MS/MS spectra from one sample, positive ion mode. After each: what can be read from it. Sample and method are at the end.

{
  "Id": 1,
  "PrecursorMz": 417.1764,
  "peaks": {"85.0674": 6.8, "87.0075": [4.8, "C3H3O3+"], "107.0877": 7.8, "109.1009": [9.8, "C8H13+"], "113.0644": 4.5, "123.1170": [13.0, "C9H15+"], "127.0384": [14.5, "C6H7O3+"], "135.1196": 4.9, "136.0750": 6.3, "139.1131": 4.2, "145.0277": [8.5, "C9H5O2+"], "145.0490": [5.2, "C6H9O4+"], "151.1131": 11.8, "153.1277": [5.0, "C10H17O+"], "159.0289": [6.9, "C6H7O5+"], "169.1226": [100.0, "C10H17O2+"], "170.1270": 13.4, "177.0543": [9.1, "C10H9O3+"], "177.1286": [10.0, "C12H17O+"], "235.1707": 21.9, "236.1711": 4.9, "253.1832": 3.6}
}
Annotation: C19H29O10+; most likely C19H28O10 as [M+H]+. No structure assigned. This scan alone may not settle the call. Confidence 0.70. RT = 229 s

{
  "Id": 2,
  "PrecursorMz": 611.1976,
  "peaks": {"85.0292": [4.5, "C4H5O2+"], "129.0548": [4.0, "C6H9O3+"], "153.0184": [14.9, "C7H5O4+"], "177.0550": [8.3, "C10H9O3+"], "195.0288": [5.6, "C9H7O5+"], "263.0554": [4.9, "C13H11O6+"], "303.0868": [100.0, "C16H15O6+"], "304.0901": 17.1}
}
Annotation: Tentatively Hesperidin, COc1ccc(C2CC(=O)c3c(O)cc(OC4OC(COC5OC(C)C(O)C(O)C5O)C(O)C(O)C4O)cc3O2)cc1O or a related isomer (C28H34O15, [M+H]+). Likely class: Flavonoids. Confidence 0.52. RT = 243 s.
Structure candidates for C28H34O15 [M+H]+, most likely first: Hesperidin, COc1ccc(C2CC(=O)c3c(O)cc(OC4OC(COC5OC(C)C(O)C(O)C5O)C(O)C(O)C4O)cc3O2)cc1O: 52%; Neohesperidin, COc1ccc(C2CC(=O)c3c(O)cc(OC4OC(CO)C(O)C(O)C4OC4OC(C)C(O)C(O)C4O)cc3O2)cc1O: 15%; none of these: 33%

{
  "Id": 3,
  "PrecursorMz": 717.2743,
  "peaks": {"216.1221": 4.5, "555.2250": 5.3, "613.2617": [9.6, "C31H42NaO11+"], "657.2535": [9.3, "C32H42NaO13+"], "658.2539": 6.3, "717.2718": [100.0, "precursor"]}
}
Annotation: C34H46NaO15+; most likely C34H46O15 as [M+Na]+. No structure assigned. Confidence 0.82. RT = 307 s.
Structure candidates for C34H46O15 [M+Na]+, most likely first: Nomilin glucoside, CC(=O)OC1CC(=O)OC(C)(C)C2CC(=O)C3(C)C(CCC(C)(C(OC4OC(CO)C(O)C(O)C4O)c4ccoc4)C34OC4C(=O)O)C12C: 43%; CC(=O)OC(CC(=O)O)C1(C)C(C(C)(C)OC2OC(CO)C(O)C(O)C2O)CC(=O)C2(C)C1CCC1(C)C(c3ccoc3)OC(=O)C3OC312: 13%; Nomilin 17-glucopyranoside, COC1OC(OC(c2ccoc2)C2(C)CCC3C4(C)C(OC(C)=O)CC(=O)OC(C)(C)C4CC(=O)C3(C)C23OC3C(=O)O)C(O)C(O)C1O: 6%; none of these: 38%

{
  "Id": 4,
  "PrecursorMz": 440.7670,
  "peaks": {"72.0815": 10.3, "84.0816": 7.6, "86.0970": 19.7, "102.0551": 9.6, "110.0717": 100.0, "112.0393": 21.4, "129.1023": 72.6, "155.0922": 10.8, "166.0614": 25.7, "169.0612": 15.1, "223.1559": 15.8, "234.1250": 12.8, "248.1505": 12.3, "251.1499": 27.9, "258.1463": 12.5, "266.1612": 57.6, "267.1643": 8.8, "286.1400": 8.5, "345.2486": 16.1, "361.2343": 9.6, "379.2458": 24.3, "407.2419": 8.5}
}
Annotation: Fragments with one fitting formula: 169.0612 C7H9N2O3+, 129.1023 C6H13N2O+, 112.0393 C5H6NO2+, 110.0717 C5H8N3+, 102.0551 C4H8NO2+, 86.0970 C5H12N+, 72.0815 C4H10N+. Often a marker: 110.0717 (histidine immonium), 86.0970 (leucine or isoleucine immonium); isomers are possible. RT = 230 s

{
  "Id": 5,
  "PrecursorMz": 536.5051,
  "peaks": {"94.0655": [5.1, "C6H8N+"], "133.1004": 3.2, "203.0554": 7.6, "250.2514": 5.1, "262.2534": [100.0, "C18H32N+"], "263.2213": 3.8, "263.2570": 18.9, "280.2638": [24.0, "C18H34NO+"], "281.2693": 3.8, "281.2924": 5.5, "282.2799": [26.1, "C18H36NO+"], "283.2842": 4.5, "299.3041": 6.6, "318.7902": 6.3, "336.7948": 3.7, "363.7874": 3.8, "365.1099": 8.0, "366.1054": 5.9, "381.8022": 7.9, "426.7988": 8.3, "471.7930": 3.7, "518.4984": 3.6}
}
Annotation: A weak lead: Cer 34:2;O2, C34H65NO3, [M+H]+. This ion alone may not settle the call. Confidence 0.55. RT = 661 s

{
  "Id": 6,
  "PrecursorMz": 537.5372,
  "peaks": {"281.2959": [16.3, "C18H37N2+"], "282.2790": [100.0, "C18H36NO+"], "283.2826": 21.6, "299.3062": [24.3, "C18H39N2O+"], "300.3087": 4.4, "537.5329": [3.2, "precursor"]}
}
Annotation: Tentatively N-[2-(hexadecanoylamino)ethyl]hexadecanamide, CCCCCCCCCCCCCCCC(=O)NCCNC(=O)CCCCCCCCCCCCCCC or a related isomer (C34H68N2O2, [M+H]+). Likely class: Fatty Acyls. Confidence 0.68. RT = 717 s.
Structure candidates for C34H68N2O2 [M+H]+, most likely first: N-[2-(hexadecanoylamino)ethyl]hexadecanamide, CCCCCCCCCCCCCCCC(=O)NCCNC(=O)CCCCCCCCCCCCCCC: 68%; none of these: 32%

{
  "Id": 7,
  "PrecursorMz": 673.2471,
  "peaks": {"105.0165": 3.7, "127.0402": [10.4, "C6H7O3+"], "145.0497": [7.3, "C6H9O4+"], "158.9935": [3.5, "C5H3O6+"], "177.0537": 5.0, "203.0528": [56.1, "C6H12NaO6+"], "204.0560": 6.6, "231.0523": 4.8, "249.0611": [4.5, "C9H13O8+"], "397.1589": 3.0, "415.1739": [4.8, "C21H28NaO7+"], "427.1976": [2.7, "C21H31O9+"], "449.1931": [13.3, "C25H30NaO6+"], "450.1949": 4.3, "493.1830": [19.2, "C26H30NaO8+"], "494.1861": 6.3, "511.1956": [7.1, "C26H32NaO9+"], "512.1958": 3.6, "629.2540": 18.8, "630.2628": 4.6, "655.2337": 3.2, "673.2486": [100.0, "precursor"]}
}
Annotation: Tentatively CC1(C)OC2CC(=O)OCC23C1CC(=O)C1(C)C3CCC(C)(C(OC2OC(CO)C(O)C(O)C2O)c2ccoc2)C12OC2C(=O)O or a related isomer (C32H42O14, [M+Na]+). Confidence 0.53. RT = 226 s.
Structure candidates for C32H42O14 [M+Na]+, most likely first: CC1(C)OC2CC(=O)OCC23C1CC(=O)C1(C)C3CCC(C)(C(OC2OC(CO)C(O)C(O)C2O)c2ccoc2)C12OC2C(=O)O: 53%; Ichangin 4-glucoside, CC(C)(O)C1CC(=O)C2(C)C(CCC3(C)C(c4ccoc4)OC(=O)C4OC432)C12COC(=O)CC2OC1OC(CO)C(O)C(O)C1O: 5%; none of these: 42%

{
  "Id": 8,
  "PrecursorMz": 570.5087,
  "peaks": {"121.1025": 7.5, "135.1199": 5.9, "245.2274": [13.3, "C18H29+"], "250.2547": 11.6, "262.2533": [88.3, "C18H32N+"], "263.2545": 22.9, "264.2403": 4.9, "268.2636": [8.1, "C17H34NO+"], "272.2588": [19.5, "C16H34NO2+"], "280.2639": [97.2, "C18H34NO+"], "281.2664": 20.9, "298.2738": [66.7, "C18H36NO2+"], "299.2756": 11.7, "314.2708": 10.7, "316.2880": 10.7, "516.4823": 5.8, "534.4894": [37.8, "C34H64NO3+"], "535.4841": 12.2, "552.5000": [100.0, "C34H66NO4+"], "553.5016": 39.3, "554.5043": 8.7, "570.5094": [5.5, "precursor"]}
}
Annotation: C34H68NO5+; most likely C34H67NO5 as [M+H]+. No structure assigned. Confidence 0.99. RT = 618 s

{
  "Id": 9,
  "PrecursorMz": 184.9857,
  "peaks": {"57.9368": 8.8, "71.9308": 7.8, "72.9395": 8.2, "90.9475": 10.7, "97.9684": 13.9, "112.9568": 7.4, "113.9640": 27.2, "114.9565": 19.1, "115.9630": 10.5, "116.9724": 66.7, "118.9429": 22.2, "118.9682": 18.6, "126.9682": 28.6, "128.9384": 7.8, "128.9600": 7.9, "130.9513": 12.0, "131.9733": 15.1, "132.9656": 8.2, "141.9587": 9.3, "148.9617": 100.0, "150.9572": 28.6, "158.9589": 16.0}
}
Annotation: Reads as inorganic or metal-containing ion. Confidence 0.80. RT = 795 s

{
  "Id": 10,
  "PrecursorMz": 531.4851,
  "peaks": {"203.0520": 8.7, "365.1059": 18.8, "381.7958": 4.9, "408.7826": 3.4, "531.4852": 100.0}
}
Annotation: Tentative composition C32H64N2NaO2+. This ion alone may not settle the call. RT = 671 s

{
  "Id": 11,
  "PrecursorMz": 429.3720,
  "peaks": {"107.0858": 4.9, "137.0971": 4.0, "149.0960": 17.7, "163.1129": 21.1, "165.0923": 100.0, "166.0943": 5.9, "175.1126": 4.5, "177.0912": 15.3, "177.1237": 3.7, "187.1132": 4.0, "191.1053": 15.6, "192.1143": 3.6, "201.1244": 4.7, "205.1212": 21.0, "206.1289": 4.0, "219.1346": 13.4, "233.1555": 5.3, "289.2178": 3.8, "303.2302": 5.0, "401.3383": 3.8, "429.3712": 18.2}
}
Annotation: Composition C29H49O2+; not identified further. This scan alone may not settle the call. RT = 637 s

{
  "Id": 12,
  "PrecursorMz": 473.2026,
  "peaks": {"95.0864": [8.1, "C7H11+"], "97.0273": 7.6, "105.0172": 7.6, "109.0298": 15.0, "121.1011": [12.5, "C9H13+"], "127.0370": 19.6, "135.0811": [7.9, "C9H11O+"], "135.1168": [10.4, "C10H15+"], "137.0962": [100.0, "C9H13O+"], "139.1135": 8.5, "145.0490": [16.6, "C6H9O4+"], "147.1150": 7.6, "149.0956": [15.6, "C10H13O+"], "153.0914": [8.2, "C9H13O2+"], "159.0298": [8.8, "C6H7O5+"], "161.0588": 7.6, "161.1328": [33.4, "C12H17+"], "189.1269": [23.5, "C13H17O+"], "195.0273": 7.8, "207.1375": [21.1, "C13H19O2+"], "209.1548": [13.2, "C13H21O2+"], "223.1333": [8.0, "C13H19O3+"]}
}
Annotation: C22H33O11+; most likely C22H32O11 as [M+H]+. No structure assigned. Confidence 0.85. RT = 235 s.
Structure candidates for C22H32O11 [M+H]+, most likely first: CC1=CC(=O)CC(C)(C)C1C=CC(CO)OC1OC(COC(=O)CC(=O)O)C(O)C(O)C1O (in silico): 12%; none of these: 88%

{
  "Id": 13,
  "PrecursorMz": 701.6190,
  "peaks": {"105.0694": [7.1, "C8H9+"], "131.0857": [5.0, "C10H11+"], "184.0726": 7.9, "187.1487": [4.8, "C14H19+"], "201.1673": 3.5, "355.2997": [11.1, "C25H39O+"], "356.3040": 3.3, "365.1069": 7.0, "367.2963": [4.9, "C21H39N2O3+"], "384.3265": [100.0, "C26H42NO+"], "385.3326": 35.5, "386.3332": 6.7, "401.3528": [44.7, "C26H45N2O+"], "402.3543": 12.6, "403.3600": 4.0, "603.5339": [6.1, "C39H71O4+"], "604.5411": 3.5, "665.5971": [19.6, "C44H77N2O2+"], "666.6034": 14.6, "667.6162": 4.9}
}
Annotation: Tentative composition C44H81N2O4+. Likely class: Fatty Acyls. Confidence 0.67. RT = 576 s.
Structure candidates for C44H80N2O4 [M+H]+, most likely first: CCCCCCC(O)CCCCCCCCCCC(=O)NCc1cccc(CNC(=O)CCCCCCCCCCC(O)CCCCCC)c1: 28%; CCCCCCC(O)CCCCCCCCCCC(=O)NCc1ccc(CNC(=O)CCCCCCCCCCC(O)CCCCCC)cc1: 17%; CCCCCCCC(O)CCCCCCCCCC(=O)NCc1cccc(CNC(=O)CCCCCCCCCC(O)CCCCCCC)c1: 3%; none of these: 52%

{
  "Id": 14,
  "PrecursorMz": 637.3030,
  "peaks": {"147.1176": [7.4, "C11H15+"], "239.0487": 4.5, "337.0240": [19.7, "C11H15O8P2+"], "338.0300": 5.7, "393.0869": [32.8, "C15H23O8P2+"], "394.0882": 9.9, "469.1159": 5.7, "525.1802": [24.3, "C25H35O8P2+"], "526.1847": 7.6, "581.2422": [100.0, "C29H43O8P2+"], "582.2463": 33.0, "583.2532": 6.7, "637.3040": [34.5, "precursor"]}
}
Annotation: Tentative composition C33H51O8P2+. Confidence 0.58. RT = 525 s.
Structure candidates for C33H50O8P2 [M+H]+, most likely first: CC(C)(C)c1ccc(OP2(=O)OCC3(CO2)COP(=O)(Oc2ccc(C(C)(C)C)cc2C(C)(C)C)OC3)c(C(C)(C)C)c1: 47%; none of these: 53%

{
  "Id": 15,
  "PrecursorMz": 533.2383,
  "peaks": {"95.0137": [15.5, "C5H3O2+"], "133.0647": [11.5, "C9H9O+"], "161.0594": [100.0, "C10H9O2+"], "162.0634": 13.6, "171.1174": [12.7, "C13H15+"], "175.0752": [17.2, "C11H11O2+"], "185.0954": [12.7, "C13H13O+"], "187.0749": [14.5, "C12H11O2+"], "197.0968": [18.9, "C14H13O+"], "199.1117": [17.5, "C14H15O+"], "205.0506": [17.2, "C11H9O4+"], "215.1058": 19.6, "227.1077": [14.7, "C15H15O2+"], "243.1005": 20.4, "279.1386": [12.0, "C19H19O2+"], "321.1826": 12.8, "339.1945": 11.7, "349.1794": [13.1, "C23H25O3+"], "367.1908": [22.1, "C23H27O4+"], "369.2059": [23.3, "C23H29O4+"], "391.1910": [13.9, "C25H27O4+"], "409.2006": [13.6, "C25H29O5+"]}
}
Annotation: Tentatively Nomilinic acid, CC(=O)OC(CC(=O)O)C1(C)C(C(C)(C)O)CC(=O)C2(C)C1CCC1(C)C(c3ccoc3)OC(=O)C3OC312 or a related isomer (C28H36O10, [M+H]+). Confidence 0.51. RT = 256 s.
Structure candidates for C28H36O10 [M+H]+, most likely first: Nomilinic acid, CC(=O)OC(CC(=O)O)C1(C)C(C(C)(C)O)CC(=O)C2(C)C1CCC1(C)C(c3ccoc3)OC(=O)C3OC312: 46%; CC(=O)OC(C)(C)C1C(=O)CC2(C)C(CCC3(C)C(c4ccoc4)OC(=O)C4OC432)C1(C)C(O)CC(=O)O: 6%; CC(=O)OC1CC2C(C)(C)OC(=O)CC(O)C2(C)C2C(O)CC3(C)C(c4ccoc4)OC(=O)C4OC43C12C: 5%; none of these: 43%

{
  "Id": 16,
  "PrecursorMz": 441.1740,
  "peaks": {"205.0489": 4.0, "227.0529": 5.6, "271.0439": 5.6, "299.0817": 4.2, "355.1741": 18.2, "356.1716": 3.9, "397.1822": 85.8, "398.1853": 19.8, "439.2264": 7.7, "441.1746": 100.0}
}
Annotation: C19H30NaO10+; most likely C19H30O10 as [M+Na]+. No structure assigned. RT = 263 s

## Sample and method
Source given for the study: food metagenome
Mass spectrometer: maXis
Study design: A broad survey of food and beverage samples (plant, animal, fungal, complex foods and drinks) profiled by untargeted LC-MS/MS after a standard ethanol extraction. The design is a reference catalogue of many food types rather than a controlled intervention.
Run details: setting: solid material, frozen; material: Orange_raw; food category: food_source_plant; extract: ethanol-water (19:1); method: C18 reverse phase UHPLC, ESI positive, Bruker maXis impact HD
Project: GFOP - Food - Beverage - Data set 1
